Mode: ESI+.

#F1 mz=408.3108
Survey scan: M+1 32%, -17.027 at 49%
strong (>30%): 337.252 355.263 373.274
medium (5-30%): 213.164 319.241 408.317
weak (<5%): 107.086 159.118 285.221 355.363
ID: Likely 7alpha-hydroxy-3-oxo-5beta-cholan-24-oate, CC(CCC(=O)O)C1CCC2C3C(O)CC4CC(=O)CCC4(C)C3CCC12C or a close isomer (C24H38O4, [M+NH4]+). Likely class: Steroids and steroid derivatives. Elutes at 14.7 min. Energy setting: 32.
Possible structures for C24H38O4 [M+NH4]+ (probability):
12alpha-hydroxy-3-oxo-5beta-cholan-24-oate, CC(CCC(=O)O)C1CCC2C3CCC4CC(=O)CCC4(C)C3CC(O)C12C 0.28
7alpha-hydroxy-3-oxo-5beta-cholan-24-oate, CC(CCC(=O)O)C1CCC2C3C(O)CC4CC(=O)CCC4(C)C3CCC12C 0.21
CC(CCC(=O)O)C1CCC2C3CC(=O)C4CC(O)CCC4(C)C3CCC12C 0.03
none of these 0.48
Peak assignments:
159.118 C12H15+
213.164 C16H21+ (loss of C8H21NO4)
319.241 C24H31+ (loss of H11NO4)
337.252 C24H33O+ (loss of H9NO3)
355.263 C24H35O2+ (loss of 2 H2O + NH3)
373.274 C24H37O3+ (loss of H2O + NH3)

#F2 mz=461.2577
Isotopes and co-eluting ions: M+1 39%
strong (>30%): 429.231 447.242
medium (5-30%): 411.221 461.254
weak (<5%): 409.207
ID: Candidate ion formulas, none certain: C24H37N4O3S+ (score 0.22, explains 81%). Precursor loses CH4O to 429.231. Elutes at 14.6 min. Energy setting: 32.

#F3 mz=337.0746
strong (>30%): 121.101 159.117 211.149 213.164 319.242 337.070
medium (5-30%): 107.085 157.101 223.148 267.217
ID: Fragments with one fitting formula: 159.117 C12H15+, 157.101 C12H13+, 121.101 C9H13+, 107.085 C8H11+. The spectrum may be mixed. Elutes at 14.6 min. Energy setting: 32.

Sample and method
Acquired on: Thermo Q Exactive HF-X Orbitrap
Study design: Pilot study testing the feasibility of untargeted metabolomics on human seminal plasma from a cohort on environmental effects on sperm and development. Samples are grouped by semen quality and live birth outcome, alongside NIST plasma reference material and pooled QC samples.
Run type: pooled QC
Sample: material: Seminal plasma; chromatography: Reversed phase; Acquity UPLC HSS T3 C18 (100 x 2.1mm, 1.8um)
Study: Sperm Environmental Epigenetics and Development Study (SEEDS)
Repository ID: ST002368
